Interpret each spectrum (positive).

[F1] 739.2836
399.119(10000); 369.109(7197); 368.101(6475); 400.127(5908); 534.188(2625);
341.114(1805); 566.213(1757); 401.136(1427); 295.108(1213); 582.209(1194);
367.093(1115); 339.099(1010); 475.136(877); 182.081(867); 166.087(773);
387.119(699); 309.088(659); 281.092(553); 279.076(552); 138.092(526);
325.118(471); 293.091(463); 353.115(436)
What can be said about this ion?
Fragments with one fitting formula: 166.087 C9H12NO2+, 138.092 C8H12NO+. No confident formula. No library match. RT 2.9 min.

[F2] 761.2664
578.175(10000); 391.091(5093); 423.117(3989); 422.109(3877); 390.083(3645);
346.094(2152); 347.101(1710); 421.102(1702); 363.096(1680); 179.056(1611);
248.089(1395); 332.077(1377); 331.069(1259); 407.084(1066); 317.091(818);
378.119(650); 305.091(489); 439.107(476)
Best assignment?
Best ion formula, uncertain: C36H42N4NaO13+. Another ion of the same compound would help confirm this. Confidence 0.57. RT 2.9 min.
Peak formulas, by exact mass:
m/z 305.091 C16H14N2NaO3+
m/z 317.091 C17H14N2NaO3+
m/z 332.077 C16H14NO7+
m/z 346.094 C17H16NO7+
m/z 347.101 C18H16N2NaO4+
m/z 363.096 C18H16N2NaO5+
m/z 378.119 C18H20NO8+
m/z 390.083 C18H16NO9+
m/z 391.091 C19H16N2NaO6+
m/z 421.102 C20H18N2NaO7+
m/z 422.109 C19H20NO10+
m/z 439.107 C15H20N4NaO10+
m/z 578.175 C27H29N3NaO10+

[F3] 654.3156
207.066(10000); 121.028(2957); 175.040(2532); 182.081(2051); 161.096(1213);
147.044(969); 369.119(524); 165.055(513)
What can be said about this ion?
Tentative formulas, best first: C27H55NNaO11P2+ (97% of fragment height); C32H48NO13+ (91% of fragment height). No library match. RT 2.9 min.

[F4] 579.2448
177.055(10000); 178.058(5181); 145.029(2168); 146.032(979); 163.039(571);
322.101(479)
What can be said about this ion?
Best ion formula, uncertain: C29H39O12+. Confidence 0.50. RT 2.9 min.
Peak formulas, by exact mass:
m/z 145.029 C9H5O2+
m/z 163.039 C9H7O3+
m/z 177.055 C10H9O3+

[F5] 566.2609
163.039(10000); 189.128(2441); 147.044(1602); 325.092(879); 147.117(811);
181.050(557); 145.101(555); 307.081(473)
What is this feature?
Tentatively CC(=O)C=CC1=C(C)C(O)C(OC2OC(COC(=O)C=Cc3ccc(O)c(O)c3)C(O)C(O)C2O)CC1(C)C or a related isomer (C28H36O11, [M+NH4]+). Confidence 0.51. RT 2.9 min.
Candidates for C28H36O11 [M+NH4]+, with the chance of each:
CC(=O)C=CC1=C(C)C(O)C(OC2OC(COC(=O)C=Cc3ccc(O)c(O)c3)C(O)C(O)C2O)CC1(C)C (27%)
CC1=CC(=O)CC(C)(C)C1(O)C=CC(C)OC1OC(COC(=O)C=Cc2ccc(O)c(O)c2)C(O)C(O)C1O (25%)
other (48%)
Peak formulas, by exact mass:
m/z 145.101 C11H13+
m/z 147.044 C9H7O2+
m/z 147.117 C11H15+
m/z 163.039 C9H7O3+
m/z 181.050 C9H9O4+
m/z 189.128 C13H17O+
m/z 307.081 C15H15O7+
m/z 325.092 C15H17O8+

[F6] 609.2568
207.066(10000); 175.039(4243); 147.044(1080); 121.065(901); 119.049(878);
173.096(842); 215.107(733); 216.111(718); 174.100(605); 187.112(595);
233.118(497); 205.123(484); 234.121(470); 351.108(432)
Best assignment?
C30H41O13+; most likely C30H40O13 as [M+H]+. No structure assigned. Confidence 0.75. RT 2.9 min.
Peak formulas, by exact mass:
m/z 119.049 C8H7O+
m/z 121.065 C8H9O+
m/z 147.044 C9H7O2+
m/z 173.096 C12H13O+
m/z 175.039 C10H7O3+
m/z 187.112 C13H15O+
m/z 205.123 C13H17O2+
m/z 207.066 C11H11O4+
m/z 215.107 C14H15O2+
m/z 233.118 C14H17O3+
m/z 351.108 C17H19O8+

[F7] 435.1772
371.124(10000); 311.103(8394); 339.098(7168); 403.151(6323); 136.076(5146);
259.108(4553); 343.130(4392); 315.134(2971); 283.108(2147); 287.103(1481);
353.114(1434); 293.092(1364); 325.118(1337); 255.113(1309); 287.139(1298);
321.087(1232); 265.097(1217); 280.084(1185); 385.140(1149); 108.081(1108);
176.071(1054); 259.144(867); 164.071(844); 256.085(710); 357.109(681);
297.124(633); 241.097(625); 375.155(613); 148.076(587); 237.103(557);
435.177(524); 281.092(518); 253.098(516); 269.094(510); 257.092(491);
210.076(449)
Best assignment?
C21H27N2O8+; most likely C21H26N2O8 as [M+H]+. No structure assigned. Confidence 0.81. RT 3.0 min.
Peak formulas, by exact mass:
m/z 108.081 C7H10N+
m/z 136.076 C8H10NO+
m/z 148.076 C9H10NO+
m/z 164.071 C9H10NO2+
m/z 176.071 C10H10NO2+
m/z 210.076 C10H12NO4+
m/z 237.103 C15H13N2O+
m/z 241.097 C14H13N2O2+
m/z 253.098 C15H13N2O2+
m/z 255.113 C15H15N2O2+
m/z 257.092 C14H13N2O3+
m/z 259.108 C14H15N2O3+
m/z 259.144 C15H19N2O2+
m/z 269.094 C15H13N2O3+
m/z 283.108 C16H15N2O3+
m/z 287.103 C15H15N2O4+
m/z 287.139 C16H19N2O3+
m/z 297.124 C17H17N2O3+
m/z 315.134 C17H19N2O4+
m/z 321.087 C18H13N2O4+
m/z 325.118 C18H17N2O4+
m/z 339.098 C18H15N2O5+ (C3H12O3 lost)
m/z 343.130 C18H19N2O5+ (C3H8O3 lost)
m/z 353.114 C19H17N2O5+ (C2H10O3 lost)
m/z 357.109 C18H17N2O6+ (C3H10O2 lost)
m/z 371.124 C19H19N2O6+ (C2H8O2 lost)
m/z 375.155 C19H23N2O6+ (C2H4O2 lost)
m/z 385.140 C20H21N2O6+ (CH6O2 lost)
m/z 403.151 C20H23N2O7+ (CH4O lost)
m/z 435.177 C21H27N2O8+ precursor

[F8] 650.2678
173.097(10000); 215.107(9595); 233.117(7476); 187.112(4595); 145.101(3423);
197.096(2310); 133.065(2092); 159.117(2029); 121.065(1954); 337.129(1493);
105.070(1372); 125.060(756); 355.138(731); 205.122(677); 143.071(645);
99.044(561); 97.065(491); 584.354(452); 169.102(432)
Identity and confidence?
Tentative formulas, best first: C28H44NO16+ (98% of fragment height). The first would be C28H40O16 as [M+NH4]+. Under C28H44NO16+: assigned ions: 355.138 C17H23O8+, 337.129 C17H21O7+, 233.117 C14H17O3+, 215.107 C14H15O2+, 205.122 C13H17O2+, 197.096 C14H13O+, 187.112 C13H15O+, 173.097 C12H13O+, 169.102 C13H13+, 159.117 C12H15+, 145.101 C11H13+, 143.071 C7H11O3+, 133.065 C9H9O+, 125.060 C7H9O2+, 121.065 C8H9O+, 105.070 C8H9+, 99.044 C5H7O2+, 97.065 C6H9O+. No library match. RT 3.0 min.

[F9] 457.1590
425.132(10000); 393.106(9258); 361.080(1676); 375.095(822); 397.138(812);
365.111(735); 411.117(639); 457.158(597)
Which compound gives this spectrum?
C21H26N2NaO8+; most likely C21H26N2O8 as [M+Na]+. No structure assigned. Another ion of the same compound would help confirm this. Confidence 0.76. RT 3.0 min.
Peak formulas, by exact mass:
m/z 365.111 C18H18N2NaO5+ (C3H8O3 lost)
m/z 397.138 C19H22N2NaO6+ (C2H4O2 lost)
m/z 411.117 C19H20N2NaO7+ (C2H6O lost)
m/z 425.132 C20H22N2NaO7+ (CH4O lost)
m/z 457.158 C21H26N2NaO8+ precursor

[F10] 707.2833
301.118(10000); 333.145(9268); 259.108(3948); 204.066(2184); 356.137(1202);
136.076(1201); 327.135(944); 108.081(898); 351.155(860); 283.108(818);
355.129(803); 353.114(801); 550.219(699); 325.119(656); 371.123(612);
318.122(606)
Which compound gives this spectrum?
Fragments with one fitting formula: 136.076 C8H10NO+, 108.081 C7H10N+. Tentative formulas, best first: C37H43N2O12+ (100% of fragment height). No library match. RT 3.0 min.

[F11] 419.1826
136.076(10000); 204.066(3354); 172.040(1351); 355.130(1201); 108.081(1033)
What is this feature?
Tentative formulas, best first: C21H27N2O7+ (92% of fragment height). The first would be C21H26N2O7 as [M+H]+. Under C21H27N2O7+: main product ions: 355.130 C19H19N2O5+, 204.066 C11H10NO3+, 172.040 C10H6NO2+, 136.076 C8H10NO+, 108.081 C7H10N+. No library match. RT 3.0 min.

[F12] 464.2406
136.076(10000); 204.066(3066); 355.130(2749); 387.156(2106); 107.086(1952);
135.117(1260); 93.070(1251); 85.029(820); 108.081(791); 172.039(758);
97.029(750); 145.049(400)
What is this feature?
Fragments with one fitting formula: 136.076 C8H10NO+, 135.117 C10H15+, 108.081 C7H10N+, 107.086 C8H11+, 97.029 C5H5O2+, 93.070 C7H9+, 85.029 C4H5O2+. Tentative formulas, best first: C23H34N3O7+ (92% of fragment height); C21H39NO8P+ (92% of fragment height). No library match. RT 3.0 min.

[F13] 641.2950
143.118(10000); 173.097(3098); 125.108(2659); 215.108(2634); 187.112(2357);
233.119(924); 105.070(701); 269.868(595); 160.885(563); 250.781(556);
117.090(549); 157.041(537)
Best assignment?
Fragments with one fitting formula: 143.118 C7H15N2O+, 125.108 C7H13N2+, 105.070 C8H9+. No confident formula. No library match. RT 3.1 min.

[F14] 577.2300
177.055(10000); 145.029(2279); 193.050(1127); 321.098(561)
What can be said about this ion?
Best ion formula, uncertain: C29H37O12+. Confidence 0.87. RT 3.1 min.
Peak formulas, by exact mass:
m/z 145.029 C9H5O2+
m/z 177.055 C10H9O3+
m/z 193.050 C10H9O4+
m/z 321.098 C16H17O7+

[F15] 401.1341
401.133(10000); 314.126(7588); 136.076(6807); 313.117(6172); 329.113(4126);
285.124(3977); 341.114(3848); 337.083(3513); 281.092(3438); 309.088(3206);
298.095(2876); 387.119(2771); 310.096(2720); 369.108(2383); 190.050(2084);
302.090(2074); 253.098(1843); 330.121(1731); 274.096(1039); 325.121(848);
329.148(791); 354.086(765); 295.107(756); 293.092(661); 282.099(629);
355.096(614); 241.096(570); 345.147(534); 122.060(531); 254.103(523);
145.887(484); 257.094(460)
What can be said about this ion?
Mass differences fit CH4O to 369.108, C2H4O2 to 341.114. Fragments with one fitting formula: 136.076 C8H10NO+, 122.060 C7H8NO+. No confident formula. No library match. RT 3.1 min.

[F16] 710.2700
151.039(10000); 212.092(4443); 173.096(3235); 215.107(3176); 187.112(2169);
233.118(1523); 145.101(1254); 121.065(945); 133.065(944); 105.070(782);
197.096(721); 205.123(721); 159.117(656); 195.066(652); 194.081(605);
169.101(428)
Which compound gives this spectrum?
Best ion formula, uncertain: C33H44NO16+. Confidence 0.75. RT 3.1 min.
Peak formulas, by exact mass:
m/z 105.070 C8H9+
m/z 121.065 C8H9O+
m/z 133.065 C9H9O+
m/z 145.101 C11H13+
m/z 151.039 C8H7O3+
m/z 159.117 C12H15+
m/z 169.101 C13H13+
m/z 173.096 C12H13O+
m/z 187.112 C13H15O+
m/z 194.081 C10H12NO3+
m/z 195.066 C10H11O4+
m/z 197.096 C14H13O+
m/z 205.123 C13H17O2+
m/z 212.092 C10H14NO4+
m/z 215.107 C14H15O2+
m/z 233.118 C14H17O3+

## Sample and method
Sample origin: Cucumis melo (melon)
MS platform: Q Exactive
Treatment: co-inoculation Pseudomonas chlororaphis 1606 + Bacillus subtilis 3610
Time: 5 days
Material: leaves
Data set: bacterized leaves
Keywords: Leaves changes after bacterization
